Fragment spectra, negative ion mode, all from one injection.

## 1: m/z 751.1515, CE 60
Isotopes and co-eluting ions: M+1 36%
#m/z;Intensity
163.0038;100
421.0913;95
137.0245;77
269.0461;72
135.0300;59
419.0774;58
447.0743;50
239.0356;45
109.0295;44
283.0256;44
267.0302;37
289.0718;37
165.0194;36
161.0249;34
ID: C36H31O18-; most likely C36H32O18 as [M-H]-. No structure assigned. RT = 3.8 min.
Annotated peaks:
109.0295: C6H5O2-
135.0300: C4H7O5-
137.0245: C7H5O3-
161.0249: C9H5O3-
165.0194: C8H5O4-
269.0461: C15H9O5-
289.0718: C15H13O6-
419.0774: C23H15O8-

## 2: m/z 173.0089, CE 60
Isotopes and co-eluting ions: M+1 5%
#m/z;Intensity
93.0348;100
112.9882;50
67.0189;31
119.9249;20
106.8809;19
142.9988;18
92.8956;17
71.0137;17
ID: Best ion formula, uncertain: C6H5O6-. RT = 3.8 min

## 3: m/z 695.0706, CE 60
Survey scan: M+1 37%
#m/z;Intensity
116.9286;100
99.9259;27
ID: Reads as inorganic or metal-containing ion. RT = 3.8 min

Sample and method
Species: Quercus ilex
MS platform: Thermo Q Exactive Orbitrap
Treatment: combined stress (P. cinnamomi inoculation plus drought)
Method: negative mode
Time: day 12
Material: leaf
Sample: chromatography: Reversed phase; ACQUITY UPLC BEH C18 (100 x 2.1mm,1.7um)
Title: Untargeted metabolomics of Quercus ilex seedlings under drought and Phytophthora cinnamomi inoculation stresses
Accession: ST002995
